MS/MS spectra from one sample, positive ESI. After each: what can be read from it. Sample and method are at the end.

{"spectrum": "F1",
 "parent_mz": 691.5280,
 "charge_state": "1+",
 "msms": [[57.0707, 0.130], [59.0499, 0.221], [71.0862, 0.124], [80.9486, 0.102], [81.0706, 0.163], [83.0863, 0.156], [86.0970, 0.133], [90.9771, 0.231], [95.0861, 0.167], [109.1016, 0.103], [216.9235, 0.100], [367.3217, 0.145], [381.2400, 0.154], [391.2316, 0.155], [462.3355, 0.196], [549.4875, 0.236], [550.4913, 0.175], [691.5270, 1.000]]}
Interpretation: Small ions: 109.1016 C8H13+, 95.0861 C7H11+, 86.0970 C5H12N+, 83.0863 C6H11+, 81.0706 C6H9+, 71.0862 C5H11+. No confident formula. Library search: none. tR 71.2 min.

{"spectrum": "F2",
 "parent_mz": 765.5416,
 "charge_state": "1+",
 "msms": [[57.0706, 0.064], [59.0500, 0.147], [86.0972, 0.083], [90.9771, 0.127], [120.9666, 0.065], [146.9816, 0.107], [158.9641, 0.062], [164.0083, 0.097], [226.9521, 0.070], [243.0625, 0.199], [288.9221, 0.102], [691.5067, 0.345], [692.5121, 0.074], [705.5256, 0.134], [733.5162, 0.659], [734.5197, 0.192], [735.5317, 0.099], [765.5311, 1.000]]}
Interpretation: Small ions: 86.0972 C5H12N+. No confident formula. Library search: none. tR 71.2 min.

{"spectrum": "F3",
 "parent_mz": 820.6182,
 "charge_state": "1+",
 "msms": [[57.0343, 0.065, "C3H5O+"], [57.0707, 0.152, "C4H9+"], [69.0705, 0.313, "C5H9+"], [71.0862, 0.113, "C5H11+"], [81.0705, 0.070, "C6H9+"], [83.0861, 0.365, "C6H11+"], [85.1018, 0.080, "C6H13+"], [86.0969, 0.526, "C5H12N+"], [95.0860, 0.080, "C7H11+"], [97.1016, 0.332, "C7H13+"], [109.1015, 0.054, "C8H13+"], [111.1171, 0.159, "C8H15+"], [146.9817, 1.000, "C2H5NaO4P+"], [615.5707, 0.214, "C39H76NaO3+"], [616.5748, 0.047], [637.5520, 0.267], [638.5560, 0.056], [761.5441, 0.195]]}
Interpretation: A weak lead: PC O-38:3, C46H88NO7P, [M+Na]+. Estimated probability 0.55. tR 71.3 min.

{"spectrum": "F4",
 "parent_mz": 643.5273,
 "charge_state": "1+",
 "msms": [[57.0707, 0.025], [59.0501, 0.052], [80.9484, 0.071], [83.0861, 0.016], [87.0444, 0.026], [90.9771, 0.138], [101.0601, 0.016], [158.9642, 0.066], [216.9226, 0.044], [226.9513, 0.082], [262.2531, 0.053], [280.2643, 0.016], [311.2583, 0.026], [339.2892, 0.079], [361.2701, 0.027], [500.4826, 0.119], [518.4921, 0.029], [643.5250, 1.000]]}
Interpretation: Small ions: 101.0601 C5H9O2+, 87.0444 C4H7O2+, 83.0861 C6H11+. No confident formula. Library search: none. tR 71.9 min.

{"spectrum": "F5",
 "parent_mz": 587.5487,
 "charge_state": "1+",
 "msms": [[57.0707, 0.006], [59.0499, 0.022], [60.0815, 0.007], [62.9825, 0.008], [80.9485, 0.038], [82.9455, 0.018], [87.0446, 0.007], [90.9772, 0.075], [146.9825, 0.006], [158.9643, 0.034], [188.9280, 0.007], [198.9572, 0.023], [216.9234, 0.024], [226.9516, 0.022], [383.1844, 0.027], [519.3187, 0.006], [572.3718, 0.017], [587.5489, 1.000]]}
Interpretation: Small ions: 87.0446 C4H7O2+. No confident formula. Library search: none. tR 71.8 min.

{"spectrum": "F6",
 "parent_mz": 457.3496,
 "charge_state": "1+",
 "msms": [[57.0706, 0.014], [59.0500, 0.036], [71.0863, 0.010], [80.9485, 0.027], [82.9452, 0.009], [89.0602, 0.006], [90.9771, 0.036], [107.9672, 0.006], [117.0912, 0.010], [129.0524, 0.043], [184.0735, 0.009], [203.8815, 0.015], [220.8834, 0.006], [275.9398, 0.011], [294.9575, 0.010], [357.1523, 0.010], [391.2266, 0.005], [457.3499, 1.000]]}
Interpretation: Small ions: 117.0912 C6H13O2+, 89.0602 C4H9O2+, 71.0863 C5H11+. No confident formula. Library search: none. tR 71.3 min.

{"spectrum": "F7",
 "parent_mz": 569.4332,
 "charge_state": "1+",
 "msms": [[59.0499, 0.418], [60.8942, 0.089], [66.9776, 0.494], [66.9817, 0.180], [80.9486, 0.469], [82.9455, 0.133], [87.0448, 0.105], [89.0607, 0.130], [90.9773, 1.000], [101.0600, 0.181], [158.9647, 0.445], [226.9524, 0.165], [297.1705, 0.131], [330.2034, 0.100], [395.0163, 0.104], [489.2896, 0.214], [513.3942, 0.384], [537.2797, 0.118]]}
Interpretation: Tentative composition C35H62KO3+. Another ion of the same compound would help confirm this. tR 71.2 min.

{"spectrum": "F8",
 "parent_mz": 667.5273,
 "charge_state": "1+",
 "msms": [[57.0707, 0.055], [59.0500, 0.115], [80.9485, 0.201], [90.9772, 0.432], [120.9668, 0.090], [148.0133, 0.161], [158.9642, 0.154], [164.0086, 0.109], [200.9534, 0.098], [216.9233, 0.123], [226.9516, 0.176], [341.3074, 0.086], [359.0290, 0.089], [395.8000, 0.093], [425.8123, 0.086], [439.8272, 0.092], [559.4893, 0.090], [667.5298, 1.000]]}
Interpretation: No confident formula. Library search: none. tR 72.0 min.

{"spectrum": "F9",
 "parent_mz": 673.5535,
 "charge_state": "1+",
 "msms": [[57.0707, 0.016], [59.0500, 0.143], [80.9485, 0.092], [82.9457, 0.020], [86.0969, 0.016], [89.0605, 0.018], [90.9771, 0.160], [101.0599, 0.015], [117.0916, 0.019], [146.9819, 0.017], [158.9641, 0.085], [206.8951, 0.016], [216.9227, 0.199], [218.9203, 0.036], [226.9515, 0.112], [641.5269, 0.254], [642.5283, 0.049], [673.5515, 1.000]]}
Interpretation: Likely inorganic or metal-containing ion. Estimated probability 0.80. tR 71.7 min.

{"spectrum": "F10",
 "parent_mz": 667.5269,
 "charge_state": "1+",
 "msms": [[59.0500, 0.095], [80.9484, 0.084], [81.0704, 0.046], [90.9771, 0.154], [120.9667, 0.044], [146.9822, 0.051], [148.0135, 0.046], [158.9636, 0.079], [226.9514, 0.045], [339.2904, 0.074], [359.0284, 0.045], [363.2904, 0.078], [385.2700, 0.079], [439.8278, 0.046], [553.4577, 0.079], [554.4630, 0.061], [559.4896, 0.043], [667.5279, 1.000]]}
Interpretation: Small ions: 81.0704 C6H9+. No confident formula. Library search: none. tR 71.3 min.

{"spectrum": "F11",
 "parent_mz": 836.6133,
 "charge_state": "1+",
 "msms": [[59.0499, 0.032], [71.0737, 0.025], [71.0862, 0.028], [81.0705, 0.036], [83.0860, 0.029], [86.0970, 0.292, "C5H12N+"], [90.9771, 0.036], [95.0859, 0.048, "C7H11+"], [109.1014, 0.031], [146.9818, 1.000, "C2H5NaO4P+"], [184.0733, 0.064], [216.9227, 0.027], [226.9514, 0.028], [631.5658, 0.162, "C39H76NaO4+"], [632.5702, 0.039], [652.5350, 0.082], [653.5467, 0.310], [654.5499, 0.061]]}
Interpretation: C46H88NNaO8P+; most likely C46H88NO8P as [M+Na]+. No structure assigned. Class: Glycerophospholipids. Estimated probability 0.88. tR 71.5 min.

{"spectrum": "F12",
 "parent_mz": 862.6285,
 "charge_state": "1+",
 "msms": [[80.9484, 0.041], [81.0704, 0.061, "C6H9+"], [83.0861, 0.051, "C6H11+"], [86.0969, 0.355, "C5H12N+"], [90.9771, 0.082], [95.0858, 0.052, "C7H11+"], [97.1014, 0.044, "C7H13+"], [146.9817, 1.000, "C2H5NaO4P+"], [158.9636, 0.042], [216.9228, 0.054], [226.9511, 0.051], [589.5530, 0.044], [611.5358, 0.043], [657.5812, 0.132, "C41H78NaO4+"], [678.5508, 0.082], [679.5616, 0.389], [680.5672, 0.082], [735.5255, 0.065]]}
Interpretation: Tentative composition C48H90NNaO8P+. Estimated probability 0.64. tR 71.9 min.

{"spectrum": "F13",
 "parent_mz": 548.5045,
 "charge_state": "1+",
 "msms": [[57.0707, 0.090, "C4H9+"], [71.0862, 0.059, "C5H11+"], [80.9485, 0.054], [82.9454, 0.026], [85.1018, 0.049, "C6H13+"], [90.9771, 0.067], [107.0495, 1.000, "C7H7O+"], [108.0530, 0.034], [121.0652, 0.028], [149.0598, 0.861, "C9H9O2+"], [150.0632, 0.034], [158.9645, 0.039], [163.1118, 0.092, "C11H15O+"], [167.0703, 0.147, "C9H11O3+"], [205.1226, 0.033], [216.9229, 0.054], [218.9197, 0.040], [226.9519, 0.033]]}
Interpretation: [M+NH4]+ of C35H62O3; probably Irganox 1076, CCCCCCCCCCCCCCCCCCOC(=O)CCc1cc(C(C)(C)C)c(O)c(C(C)(C)C)c1 or a near isomer. Class: Fatty Acyls. Estimated probability 0.83. tR 71.7 min.
Possible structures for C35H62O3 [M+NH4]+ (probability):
  Irganox 1076, CCCCCCCCCCCCCCCCCCOC(=O)CCc1cc(C(C)(C)C)c(O)c(C(C)(C)C)c1, p=0.83
  not listed, p=0.17

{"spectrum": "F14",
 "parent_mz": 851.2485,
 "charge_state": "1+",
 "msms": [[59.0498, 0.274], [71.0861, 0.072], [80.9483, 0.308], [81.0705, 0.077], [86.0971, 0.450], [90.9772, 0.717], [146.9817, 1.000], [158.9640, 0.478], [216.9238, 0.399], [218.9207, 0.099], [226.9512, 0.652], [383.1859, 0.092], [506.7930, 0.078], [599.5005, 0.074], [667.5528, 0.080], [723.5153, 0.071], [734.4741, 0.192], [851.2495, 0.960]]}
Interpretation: Small ions: 86.0971 C5H12N+, 81.0705 C6H9+, 71.0861 C5H11+, 59.0498 C3H7O+. No confident formula. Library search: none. tR 72.1 min.

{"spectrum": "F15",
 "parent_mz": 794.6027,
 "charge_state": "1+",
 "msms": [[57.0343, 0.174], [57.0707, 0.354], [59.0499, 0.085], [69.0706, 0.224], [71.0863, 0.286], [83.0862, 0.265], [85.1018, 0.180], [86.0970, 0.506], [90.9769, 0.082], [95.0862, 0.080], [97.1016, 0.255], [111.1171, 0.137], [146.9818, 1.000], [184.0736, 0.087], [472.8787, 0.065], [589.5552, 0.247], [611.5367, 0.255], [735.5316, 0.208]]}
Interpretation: Precursor loses C3H9N to 735.5316. Small ions: 111.1171 C8H15+, 97.1016 C7H13+, 95.0862 C7H11+, 86.0970 C5H12N+, 85.1018 C6H13+, 83.0862 C6H11+, 71.0863 C5H11+. No confident formula. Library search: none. tR 71.6 min.

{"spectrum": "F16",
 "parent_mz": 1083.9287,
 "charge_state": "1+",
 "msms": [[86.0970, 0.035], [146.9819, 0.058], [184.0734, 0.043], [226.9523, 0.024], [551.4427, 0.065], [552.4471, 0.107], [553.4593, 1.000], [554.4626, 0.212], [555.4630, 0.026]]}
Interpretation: Ion formula C70H124NaO6+; adduct and structure open. Another ion of the same compound would help confirm this. Some main peaks are unassigned, so the spectrum may be mixed. tR 71.1 min.

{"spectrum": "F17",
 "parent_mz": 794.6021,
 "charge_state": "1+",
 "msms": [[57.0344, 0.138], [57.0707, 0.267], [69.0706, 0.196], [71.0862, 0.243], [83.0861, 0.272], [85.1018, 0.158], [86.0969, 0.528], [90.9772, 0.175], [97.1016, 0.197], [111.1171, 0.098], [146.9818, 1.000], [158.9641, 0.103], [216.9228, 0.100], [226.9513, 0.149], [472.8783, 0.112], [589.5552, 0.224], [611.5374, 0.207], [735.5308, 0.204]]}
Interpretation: Precursor loses C3H9N to 735.5308. Small ions: 111.1171 C8H15+, 97.1016 C7H13+, 86.0969 C5H12N+, 85.1018 C6H13+, 83.0861 C6H11+, 71.0862 C5H11+, 69.0706 C5H9+. No confident formula. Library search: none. tR 72.0 min.

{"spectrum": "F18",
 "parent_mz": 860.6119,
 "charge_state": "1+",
 "msms": [[67.0549, 0.040], [69.0706, 0.039], [71.0736, 0.037], [81.0704, 0.045, "C6H9+"], [86.0970, 0.409, "C5H12N+"], [90.9771, 0.057], [95.0859, 0.049, "C7H11+"], [99.0441, 0.049, "C5H7O2+"], [109.1017, 0.037], [146.9818, 1.000, "C2H5NaO4P+"], [158.9643, 0.037], [226.9510, 0.062], [367.3220, 0.064, "C23H43O3+"], [491.2544, 0.047, "C25H41NaO6P+"], [609.5208, 0.043], [655.5666, 0.117], [677.5482, 0.678], [678.5505, 0.162]]}
Interpretation: Tentative composition C48H88NNaO8P+. Estimated probability 0.61. tR 71.5 min.

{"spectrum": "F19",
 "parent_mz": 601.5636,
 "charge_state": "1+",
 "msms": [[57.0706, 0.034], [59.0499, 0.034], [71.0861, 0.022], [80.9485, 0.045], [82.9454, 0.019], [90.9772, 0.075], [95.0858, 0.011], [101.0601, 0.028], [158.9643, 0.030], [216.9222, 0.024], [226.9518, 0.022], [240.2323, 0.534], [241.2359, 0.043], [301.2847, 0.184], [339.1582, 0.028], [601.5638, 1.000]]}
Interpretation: Small ions: 101.0601 C5H9O2+, 57.0706 C4H9+. No confident formula. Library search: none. tR 71.7 min.

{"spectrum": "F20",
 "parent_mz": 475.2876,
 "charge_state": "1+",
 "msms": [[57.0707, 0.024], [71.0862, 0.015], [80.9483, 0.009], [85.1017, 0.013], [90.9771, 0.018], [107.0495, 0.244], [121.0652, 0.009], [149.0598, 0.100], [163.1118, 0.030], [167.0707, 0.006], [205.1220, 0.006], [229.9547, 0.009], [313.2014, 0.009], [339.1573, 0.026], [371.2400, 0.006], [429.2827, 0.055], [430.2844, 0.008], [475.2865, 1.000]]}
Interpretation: Precursor loses CH2O2 to 429.2827. Small ions: 163.1118 C11H15O+, 107.0495 C7H7O+, 85.1017 C6H13+, 71.0862 C5H11+. Formula candidates: C28H43O4S+ 0.48. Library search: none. tR 71.3 min.

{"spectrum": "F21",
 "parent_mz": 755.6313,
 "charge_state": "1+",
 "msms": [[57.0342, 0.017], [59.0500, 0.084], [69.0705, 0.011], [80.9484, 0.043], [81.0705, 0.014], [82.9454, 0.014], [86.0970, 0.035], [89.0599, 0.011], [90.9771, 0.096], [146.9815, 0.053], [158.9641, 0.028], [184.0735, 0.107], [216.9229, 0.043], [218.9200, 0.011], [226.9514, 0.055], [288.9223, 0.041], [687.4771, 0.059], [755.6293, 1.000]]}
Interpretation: Small ions: 89.0599 C4H9O2+, 86.0970 C5H12N+, 81.0705 C6H9+, 69.0705 C5H9+, 57.0342 C3H5O+. No confident formula. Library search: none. tR 71.5 min.

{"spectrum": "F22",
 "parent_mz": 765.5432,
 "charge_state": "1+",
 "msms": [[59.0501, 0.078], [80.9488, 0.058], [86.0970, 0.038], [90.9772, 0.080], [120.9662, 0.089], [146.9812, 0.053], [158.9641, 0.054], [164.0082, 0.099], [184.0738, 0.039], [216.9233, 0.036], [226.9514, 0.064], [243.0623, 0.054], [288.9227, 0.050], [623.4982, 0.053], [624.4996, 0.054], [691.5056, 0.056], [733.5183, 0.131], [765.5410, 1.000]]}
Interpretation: Precursor loses CH4O to 733.5183. Small ions: 86.0970 C5H12N+. No confident formula. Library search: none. tR 71.6 min.

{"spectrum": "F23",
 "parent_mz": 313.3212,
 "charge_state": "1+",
 "msms": [[90.9772, 0.063], [102.9485, 0.029], [144.9955, 0.026], [159.0132, 0.083], [163.0056, 0.041], [268.2635, 1.000, "C17H34NO+ loss of C2H7N"], [269.2668, 0.118], [282.2785, 0.048], [313.3211, 0.602, "C19H41N2O+ (precursor)"]]}
Interpretation: C19H41N2O+; most likely C19H40N2O as [M+H]+. No structure assigned. Estimated probability 0.89. tR 71.8 min.
Possible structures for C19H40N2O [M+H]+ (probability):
  N-[3-(dimethylamino)propyl]tetradecanamide, CCCCCCCCCCCCCC(=O)NCCCN(C)C, p=0.52
  not listed, p=0.48

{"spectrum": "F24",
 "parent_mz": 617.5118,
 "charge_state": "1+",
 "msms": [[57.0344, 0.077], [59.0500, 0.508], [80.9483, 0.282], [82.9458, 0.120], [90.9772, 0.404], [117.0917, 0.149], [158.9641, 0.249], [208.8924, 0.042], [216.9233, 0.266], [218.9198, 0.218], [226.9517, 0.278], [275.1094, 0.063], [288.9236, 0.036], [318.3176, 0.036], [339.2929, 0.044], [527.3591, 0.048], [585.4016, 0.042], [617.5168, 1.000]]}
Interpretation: Likely inorganic or metal-containing ion. Estimated probability 0.80. tR 71.6 min.

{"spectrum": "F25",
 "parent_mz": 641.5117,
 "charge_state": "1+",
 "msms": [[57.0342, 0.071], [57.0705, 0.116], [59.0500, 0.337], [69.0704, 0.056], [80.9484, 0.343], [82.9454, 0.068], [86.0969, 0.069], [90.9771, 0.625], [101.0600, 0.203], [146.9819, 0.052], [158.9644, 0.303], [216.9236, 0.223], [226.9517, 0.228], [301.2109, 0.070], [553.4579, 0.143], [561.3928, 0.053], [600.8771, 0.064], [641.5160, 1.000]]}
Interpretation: Small ions: 101.0600 C5H9O2+, 86.0969 C5H12N+, 69.0704 C5H9+, 57.0705 C4H9+. No confident formula. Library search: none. tR 71.5 min.

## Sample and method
Organism: Bathymodiolus gladius
MS platform: Q Exactive
Preparation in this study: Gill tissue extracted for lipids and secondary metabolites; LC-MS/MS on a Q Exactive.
Material: gill tissue
Title: Bathymodiolus comp
